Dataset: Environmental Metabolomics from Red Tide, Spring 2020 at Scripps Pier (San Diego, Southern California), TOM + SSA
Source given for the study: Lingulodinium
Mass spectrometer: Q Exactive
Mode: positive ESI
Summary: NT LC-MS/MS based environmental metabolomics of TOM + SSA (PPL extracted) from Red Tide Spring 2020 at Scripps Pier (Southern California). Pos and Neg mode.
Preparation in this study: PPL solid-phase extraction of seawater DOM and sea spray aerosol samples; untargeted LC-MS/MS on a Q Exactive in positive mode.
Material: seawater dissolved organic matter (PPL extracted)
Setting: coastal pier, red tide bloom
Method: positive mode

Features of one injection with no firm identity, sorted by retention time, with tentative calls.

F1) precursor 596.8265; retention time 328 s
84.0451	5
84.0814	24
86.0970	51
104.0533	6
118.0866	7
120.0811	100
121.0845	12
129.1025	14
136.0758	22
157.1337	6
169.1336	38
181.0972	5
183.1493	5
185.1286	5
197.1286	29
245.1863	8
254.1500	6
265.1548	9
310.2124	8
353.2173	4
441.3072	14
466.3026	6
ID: Low-mass fragments fit 169.1336 C9H17N2O+, 157.1337 C8H17N2O+, 136.0758 C8H10NO+, 118.0866 C5H12NO2+, 86.0970 C5H12N+, 84.0814 C5H10N+, 84.0451 C4H6NO+. Commonly read as 136.0758 (tyrosine immonium), 86.0970 (leucine or isoleucine immonium), 84.0814 (lysine or pipecolate immonium), though other structures fit.

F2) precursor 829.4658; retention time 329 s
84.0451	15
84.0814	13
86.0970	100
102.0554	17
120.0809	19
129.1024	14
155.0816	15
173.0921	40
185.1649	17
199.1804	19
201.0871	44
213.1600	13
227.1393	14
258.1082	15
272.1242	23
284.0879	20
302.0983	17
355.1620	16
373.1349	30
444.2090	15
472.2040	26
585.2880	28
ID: C37H65N8O13+; most likely C37H64N8O13 as [M+H]+. No structure assigned.
Assigned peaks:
- 84.0451 C4H6NO+
- 84.0814 C5H10N+
- 86.0970 C5H12N+
- 102.0554 C4H8NO2+
- 155.0816 C7H11N2O2+
- 173.0921 C7H13N2O3+
- 185.1649 C10H21N2O+
- 199.1804 C11H23N2O+
- 201.0871 C8H13N2O4+
- 213.1600 C11H21N2O2+
- 227.1393 C11H19N2O3+
- 258.1082 C10H16N3O5+
- 272.1242 C11H18N3O5+
- 284.0879 C11H14N3O6+
- 302.0983 C11H16N3O7+
- 585.2880 C25H41N6O10+

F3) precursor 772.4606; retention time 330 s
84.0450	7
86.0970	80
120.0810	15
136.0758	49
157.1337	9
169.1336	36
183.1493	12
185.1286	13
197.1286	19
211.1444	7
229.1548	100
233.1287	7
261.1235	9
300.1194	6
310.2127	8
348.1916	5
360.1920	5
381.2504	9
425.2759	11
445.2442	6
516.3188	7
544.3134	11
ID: Best ion formula, uncertain: C39H62N7O9+.
Assigned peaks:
- 84.0450 C4H6NO+
- 86.0970 C5H12N+
- 136.0758 C8H10NO+
- 157.1337 C8H17N2O+
- 169.1336 C9H17N2O+
- 183.1493 C10H19N2O+
- 185.1286 C9H17N2O2+
- 197.1286 C10H17N2O2+
- 211.1444 C11H19N2O2+
- 229.1548 C11H21N2O3+
- 233.1287 C13H17N2O2+
- 261.1235 C14H17N2O3+
- 300.1194 C12H18N3O6+
- 310.2127 C16H28N3O3+
- 348.1916 C18H26N3O4+
- 360.1920 C19H26N3O4+
- 544.3134 C28H42N5O6+

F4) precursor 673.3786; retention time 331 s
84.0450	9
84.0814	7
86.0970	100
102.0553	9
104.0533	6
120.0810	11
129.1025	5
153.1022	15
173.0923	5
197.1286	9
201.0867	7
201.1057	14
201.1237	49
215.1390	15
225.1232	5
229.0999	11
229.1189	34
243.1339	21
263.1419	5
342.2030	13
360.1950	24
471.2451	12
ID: Low-mass fragments fit 173.0923 C7H13N2O3+, 153.1022 C8H13N2O+, 102.0553 C4H8NO2+, 86.0970 C5H12N+, 84.0814 C5H10N+, 84.0450 C4H6NO+. Commonly read as 86.0970 (leucine or isoleucine immonium), though other structures fit.

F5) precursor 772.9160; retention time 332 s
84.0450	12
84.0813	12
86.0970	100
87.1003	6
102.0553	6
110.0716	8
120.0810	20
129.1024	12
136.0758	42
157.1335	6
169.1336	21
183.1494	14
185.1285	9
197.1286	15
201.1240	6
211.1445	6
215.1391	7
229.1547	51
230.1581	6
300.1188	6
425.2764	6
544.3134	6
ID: Low-mass fragments fit 169.1336 C9H17N2O+, 157.1335 C8H17N2O+, 136.0758 C8H10NO+, 110.0716 C5H8N3+, 102.0553 C4H8NO2+, 86.0970 C5H12N+, 84.0813 C5H10N+, 84.0450 C4H6NO+. Commonly read as 136.0758 (tyrosine immonium), 86.0970 (leucine or isoleucine immonium), though other structures fit.

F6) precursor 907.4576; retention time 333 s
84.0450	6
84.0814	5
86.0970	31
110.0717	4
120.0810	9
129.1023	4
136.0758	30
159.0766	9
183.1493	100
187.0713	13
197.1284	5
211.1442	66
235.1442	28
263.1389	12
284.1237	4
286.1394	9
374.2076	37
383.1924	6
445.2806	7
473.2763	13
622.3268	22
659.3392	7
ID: Low-mass fragments fit 159.0766 C6H11N2O3+, 136.0758 C8H10NO+, 86.0970 C5H12N+, 84.0814 C5H10N+, 84.0450 C4H6NO+. Commonly read as 136.0758 (tyrosine immonium), 86.0970 (leucine or isoleucine immonium), though other structures fit.

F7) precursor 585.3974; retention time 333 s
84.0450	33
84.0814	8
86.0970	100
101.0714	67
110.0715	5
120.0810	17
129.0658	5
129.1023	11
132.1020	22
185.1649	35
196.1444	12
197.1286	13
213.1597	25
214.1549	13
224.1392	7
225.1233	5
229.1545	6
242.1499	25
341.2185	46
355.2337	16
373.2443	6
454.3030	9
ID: Tentatively CC(C)CC(N)C(=O)NC(C(=O)NC(CCC(N)=O)C(=O)NC(CC(C)C)C(=O)NC(CC(C)C)C(=O)O)C(C)C or a related isomer (C28H52N6O7, [M+H]+).
Assigned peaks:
- 84.0450 C4H6NO+
- 84.0814 C5H10N+
- 86.0970 C5H12N+
- 101.0714 C4H9N2O+
- 110.0715 C5H8N3+
- 129.0658 C5H9N2O2+
- 132.1020 C6H14NO2+
- 185.1649 C10H21N2O+
- 196.1444 C10H18N3O+
- 197.1286 C10H17N2O2+
- 213.1597 C11H21N2O2+
- 214.1549 C10H20N3O2+
- 224.1392 C11H18N3O2+
- 225.1233 C11H17N2O3+
- 229.1545 C11H21N2O3+
- 242.1499 C11H20N3O3+
- 341.2185 C16H29N4O4+
- 355.2337 C17H31N4O4+
- 373.2443 C17H33N4O5+
- 454.3030 C22H40N5O5+

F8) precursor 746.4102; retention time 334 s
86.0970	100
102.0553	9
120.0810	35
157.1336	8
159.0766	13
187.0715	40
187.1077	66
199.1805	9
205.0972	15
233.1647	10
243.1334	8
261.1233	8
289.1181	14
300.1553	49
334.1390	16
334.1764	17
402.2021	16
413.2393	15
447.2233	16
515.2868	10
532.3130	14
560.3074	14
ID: Low-mass fragments fit 159.0766 C6H11N2O3+, 157.1336 C8H17N2O+, 102.0553 C4H8NO2+, 86.0970 C5H12N+. Commonly read as 86.0970 (leucine or isoleucine immonium), though other structures fit.

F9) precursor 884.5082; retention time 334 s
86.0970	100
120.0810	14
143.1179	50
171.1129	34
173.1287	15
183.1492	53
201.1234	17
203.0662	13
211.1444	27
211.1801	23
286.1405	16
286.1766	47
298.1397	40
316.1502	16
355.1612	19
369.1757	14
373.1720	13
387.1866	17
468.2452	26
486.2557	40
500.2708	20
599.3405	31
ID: Low-mass fragments fit 173.1287 C8H17N2O2+, 171.1129 C8H15N2O2+, 143.1179 C7H15N2O+, 86.0970 C5H12N+. Commonly read as 86.0970 (leucine or isoleucine immonium), though other structures fit.

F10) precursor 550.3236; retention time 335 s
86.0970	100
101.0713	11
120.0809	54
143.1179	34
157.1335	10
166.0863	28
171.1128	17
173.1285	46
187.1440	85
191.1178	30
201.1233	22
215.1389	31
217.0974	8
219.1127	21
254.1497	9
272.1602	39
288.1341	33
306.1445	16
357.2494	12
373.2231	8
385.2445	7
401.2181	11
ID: Tentatively CC(C)CC(N)C(=O)NC(CC(C)C)C(=O)NC(C)C(=O)NC(Cc1ccccc1)C(=O)NC(CO)C(=O)O or a related isomer (C27H43N5O7, [M+H]+).
Assigned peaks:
- 86.0970 C5H12N+
- 101.0713 C4H9N2O+
- 143.1179 C7H15N2O+
- 157.1335 C8H17N2O+
- 166.0863 C9H12NO2+
- 171.1128 C8H15N2O2+
- 173.1285 C8H17N2O2+
- 187.1440 C9H19N2O2+
- 191.1178 C11H15N2O+
- 201.1233 C9H17N2O3+
- 215.1389 C10H19N2O3+
- 217.0974 C12H13N2O2+
- 219.1127 C12H15N2O2+
- 254.1497 C12H20N3O3+
- 272.1602 C12H22N3O4+
- 288.1341 C15H18N3O3+
- 306.1445 C15H20N3O4+
- 357.2494 C17H33N4O4+
- 385.2445 C18H33N4O5+
- 401.2181 C21H29N4O4+

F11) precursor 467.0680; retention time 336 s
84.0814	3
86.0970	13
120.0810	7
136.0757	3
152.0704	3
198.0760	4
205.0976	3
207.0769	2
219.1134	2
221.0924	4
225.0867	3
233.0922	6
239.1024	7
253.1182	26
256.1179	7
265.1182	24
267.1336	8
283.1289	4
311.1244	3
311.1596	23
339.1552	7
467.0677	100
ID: Low-mass fragments fit 136.0757 C8H10NO+, 86.0970 C5H12N+, 84.0814 C5H10N+. Commonly read as 86.0970 (leucine or isoleucine immonium), though other structures fit.

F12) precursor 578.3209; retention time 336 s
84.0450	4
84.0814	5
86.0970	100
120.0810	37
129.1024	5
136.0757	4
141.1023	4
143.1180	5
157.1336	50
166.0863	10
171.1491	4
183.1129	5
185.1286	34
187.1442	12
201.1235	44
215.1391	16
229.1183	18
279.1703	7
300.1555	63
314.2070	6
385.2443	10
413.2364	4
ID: Low-mass fragments fit 157.1336 C8H17N2O+, 143.1180 C7H15N2O+, 86.0970 C5H12N+. Commonly read as 86.0970 (leucine or isoleucine immonium), though other structures fit.

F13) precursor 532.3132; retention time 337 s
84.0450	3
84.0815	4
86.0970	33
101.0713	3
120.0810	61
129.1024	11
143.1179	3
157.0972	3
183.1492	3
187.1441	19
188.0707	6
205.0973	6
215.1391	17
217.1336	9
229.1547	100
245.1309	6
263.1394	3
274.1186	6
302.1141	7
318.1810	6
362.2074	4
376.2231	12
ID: Best ion formula, uncertain: C27H42N5O6+. This ion alone may not settle the call.
Assigned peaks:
- 84.0815 C5H10N+
- 86.0970 C5H12N+
- 187.1441 C9H19N2O2+
- 188.0707 C11H10NO2+
- 205.0973 C11H13N2O2+
- 215.1391 C10H19N2O3+
- 217.1336 C13H17N2O+
- 229.1547 C11H21N2O3+
- 274.1186 C14H16N3O3+
- 302.1141 C15H16N3O4+
- 318.1810 C17H24N3O3+
- 376.2231 C20H30N3O4+

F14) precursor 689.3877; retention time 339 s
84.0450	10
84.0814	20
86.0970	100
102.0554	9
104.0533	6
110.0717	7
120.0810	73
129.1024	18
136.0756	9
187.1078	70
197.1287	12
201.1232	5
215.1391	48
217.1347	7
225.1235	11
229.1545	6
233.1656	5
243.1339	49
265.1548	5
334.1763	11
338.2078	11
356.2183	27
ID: Low-mass fragments fit 136.0756 C8H10NO+, 110.0717 C5H8N3+, 102.0554 C4H8NO2+, 86.0970 C5H12N+, 84.0814 C5H10N+, 84.0450 C4H6NO+. Commonly read as 86.0970 (leucine or isoleucine immonium), 84.0814 (lysine or pipecolate immonium), though other structures fit.

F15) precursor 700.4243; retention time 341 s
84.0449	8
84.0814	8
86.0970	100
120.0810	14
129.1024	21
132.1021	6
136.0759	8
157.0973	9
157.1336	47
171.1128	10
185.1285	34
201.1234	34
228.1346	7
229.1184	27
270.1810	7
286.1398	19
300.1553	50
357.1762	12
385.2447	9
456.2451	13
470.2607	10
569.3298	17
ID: Best ion formula, uncertain: C32H58N7O10+. This spectrum alone may not be enough to confirm it.
Assigned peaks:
- 84.0449 C4H6NO+
- 84.0814 C5H10N+
- 86.0970 C5H12N+
- 132.1021 C6H14NO2+
- 136.0759 C8H10NO+
- 157.0973 C7H13N2O2+
- 157.1336 C8H17N2O+
- 171.1128 C8H15N2O2+
- 185.1285 C9H17N2O2+
- 201.1234 C9H17N2O3+
- 228.1346 C10H18N3O3+
- 229.1184 C10H17N2O4+
- 270.1810 C13H24N3O3+
- 286.1398 C12H20N3O5+
- 300.1553 C13H22N3O5+
- 357.1762 C14H29O10+
- 456.2451 C20H34N5O7+
- 470.2607 C21H36N5O7+
- 569.3298 C26H45N6O8+

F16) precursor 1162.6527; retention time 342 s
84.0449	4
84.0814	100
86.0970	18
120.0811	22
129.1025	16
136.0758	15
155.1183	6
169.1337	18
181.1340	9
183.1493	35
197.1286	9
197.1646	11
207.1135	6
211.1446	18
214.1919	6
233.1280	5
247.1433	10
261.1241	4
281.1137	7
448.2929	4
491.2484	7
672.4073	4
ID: Low-mass fragments fit 169.1337 C9H17N2O+, 155.1183 C8H15N2O+, 136.0758 C8H10NO+, 86.0970 C5H12N+, 84.0814 C5H10N+. Commonly read as 136.0758 (tyrosine immonium), 86.0970 (leucine or isoleucine immonium), 84.0814 (lysine or pipecolate immonium), though other structures fit.

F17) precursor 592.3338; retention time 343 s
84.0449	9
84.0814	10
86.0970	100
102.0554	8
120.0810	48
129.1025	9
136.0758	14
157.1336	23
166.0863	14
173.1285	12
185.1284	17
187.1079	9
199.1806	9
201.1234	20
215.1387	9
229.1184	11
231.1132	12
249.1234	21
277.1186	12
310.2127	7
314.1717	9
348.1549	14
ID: Low-mass fragments fit 173.1285 C8H17N2O2+, 157.1336 C8H17N2O+, 136.0758 C8H10NO+, 102.0554 C4H8NO2+, 86.0970 C5H12N+, 84.0814 C5H10N+, 84.0449 C4H6NO+. Commonly read as 86.0970 (leucine or isoleucine immonium), though other structures fit. Ranked ion formulas (unconfirmed): C29H46N5O8+ 0.21.

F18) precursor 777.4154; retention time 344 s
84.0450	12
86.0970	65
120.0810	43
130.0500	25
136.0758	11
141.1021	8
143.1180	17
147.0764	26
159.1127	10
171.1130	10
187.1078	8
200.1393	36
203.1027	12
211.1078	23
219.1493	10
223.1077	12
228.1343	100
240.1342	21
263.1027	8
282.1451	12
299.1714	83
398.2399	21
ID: Low-mass fragments fit 171.1130 C8H15N2O2+, 159.1127 C7H15N2O2+, 147.0764 C5H11N2O3+, 143.1180 C7H15N2O+, 141.1021 C7H13N2O+, 136.0758 C8H10NO+, 130.0500 C5H8NO3+, 86.0970 C5H12N+, 84.0450 C4H6NO+. Commonly read as 86.0970 (leucine or isoleucine immonium), though other structures fit.

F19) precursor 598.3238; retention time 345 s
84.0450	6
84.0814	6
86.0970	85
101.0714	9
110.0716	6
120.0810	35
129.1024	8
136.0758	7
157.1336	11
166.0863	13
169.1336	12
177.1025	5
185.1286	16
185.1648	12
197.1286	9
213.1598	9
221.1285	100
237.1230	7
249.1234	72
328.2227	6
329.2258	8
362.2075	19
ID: Best ion formula, uncertain: C31H44N5O7+.
Assigned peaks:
- 84.0450 C4H6NO+
- 84.0814 C5H10N+
- 86.0970 C5H12N+
- 101.0714 C4H9N2O+
- 110.0716 C5H8N3+
- 136.0758 C8H10NO+
- 157.1336 C8H17N2O+
- 166.0863 C9H12NO2+
- 169.1336 C9H17N2O+
- 177.1025 C10H13N2O+
- 185.1286 C9H17N2O2+
- 185.1648 C10H21N2O+
- 197.1286 C10H17N2O2+
- 213.1598 C11H21N2O2+
- 221.1285 C12H17N2O2+
- 237.1230 C12H17N2O3+
- 249.1234 C13H17N2O3+
- 328.2227 C16H30N3O4+
- 362.2075 C19H28N3O4+

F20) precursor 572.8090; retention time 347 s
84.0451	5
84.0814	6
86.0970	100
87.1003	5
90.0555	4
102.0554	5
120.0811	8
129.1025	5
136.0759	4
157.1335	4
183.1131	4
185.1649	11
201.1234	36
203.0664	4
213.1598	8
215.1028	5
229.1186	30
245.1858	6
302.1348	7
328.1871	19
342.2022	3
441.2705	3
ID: Low-mass fragments fit 102.0554 C4H8NO2+, 86.0970 C5H12N+, 84.0814 C5H10N+, 84.0451 C4H6NO+. Commonly read as 86.0970 (leucine or isoleucine immonium), though other structures fit.

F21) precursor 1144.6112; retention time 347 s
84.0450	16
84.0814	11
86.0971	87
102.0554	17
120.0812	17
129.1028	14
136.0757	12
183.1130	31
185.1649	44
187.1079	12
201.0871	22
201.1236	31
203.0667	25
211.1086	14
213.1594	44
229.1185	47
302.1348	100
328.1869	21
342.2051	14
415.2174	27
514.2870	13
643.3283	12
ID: Low-mass fragments fit 136.0757 C8H10NO+, 102.0554 C4H8NO2+, 86.0971 C5H12N+, 84.0814 C5H10N+, 84.0450 C4H6NO+. Commonly read as 86.0971 (leucine or isoleucine immonium), 84.0450 (glutamate or glutamine fragment), though other structures fit.

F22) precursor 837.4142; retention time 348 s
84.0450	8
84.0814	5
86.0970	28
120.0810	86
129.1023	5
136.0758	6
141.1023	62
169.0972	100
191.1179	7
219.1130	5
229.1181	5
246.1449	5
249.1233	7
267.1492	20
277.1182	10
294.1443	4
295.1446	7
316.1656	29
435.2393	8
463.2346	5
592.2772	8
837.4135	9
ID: C41H57N8O11+; most likely C41H56N8O11 as [M+H]+. No structure assigned.
Assigned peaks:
- 84.0450 C4H6NO+
- 84.0814 C5H10N+
- 86.0970 C5H12N+
- 136.0758 C8H10NO+
- 141.1023 C7H13N2O+
- 169.0972 C8H13N2O2+
- 191.1179 C11H15N2O+
- 219.1130 C12H15N2O2+
- 229.1181 C10H17N2O4+
- 246.1449 C10H20N3O4+
- 249.1233 C13H17N2O3+
- 267.1492 C17H19N2O+
- 277.1182 C14H17N2O4+
- 295.1446 C18H19N2O2+
- 316.1656 C17H22N3O3+
- 837.4135 precursor
